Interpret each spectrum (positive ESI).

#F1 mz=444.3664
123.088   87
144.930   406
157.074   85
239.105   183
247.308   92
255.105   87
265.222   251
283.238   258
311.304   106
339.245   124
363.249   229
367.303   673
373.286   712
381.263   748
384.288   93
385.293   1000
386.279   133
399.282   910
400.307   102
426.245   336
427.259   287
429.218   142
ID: Tentative composition C25H50NO5+. Some main peaks are unassigned, so the spectrum may be mixed. RT 1005 s.

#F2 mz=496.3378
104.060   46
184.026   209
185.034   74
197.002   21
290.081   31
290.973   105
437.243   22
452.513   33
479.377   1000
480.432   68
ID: The ion is C24H51NO7P+. A better scan would help confirm this. Some main peaks are unassigned, so the spectrum may be mixed. RT 1080 s.

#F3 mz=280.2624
95.085   180 [C7H11+]
97.101   92 [C7H13+]
109.101   184 [C8H13+]
114.091   94 [C6H12NO+]
121.101   85 [C9H13+]
123.116   136 [C9H15+]
128.106   113 [C7H14NO+]
133.101   86 [C10H13+]
135.116   99 [C10H15+]
137.132   86 [C10H17+]
142.122   79 [C8H16NO+]
147.116   79 [C11H15+]
149.132   117 [C11H17+]
151.148   83 [C11H19+]
161.132   95
163.147   89 [C12H19+]
165.163   103 [C12H21+]
175.147   92
179.179   95 [C13H23+]
245.225   720 [C18H29+ loss of H2O + NH3]
263.236   995 [C18H31O+ loss of NH3]
280.262   1000 [precursor]
ID: Likely the lipid FA 18:2 amide (C18H33NO, [M+H]+). Confidence 0.82. RT 1082 s.

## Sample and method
Sample origin: Mus musculus
Instrument: LTQ Orbitrap Velos Pro
Sample metadata: method: lipidomics LC-MS/MS positive mode, LTQ Orbitrap Velos Pro; material: lung; time: 2 days
Dataset: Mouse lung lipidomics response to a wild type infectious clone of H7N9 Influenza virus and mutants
Tags: omics, lipidomics, H7N9
Repository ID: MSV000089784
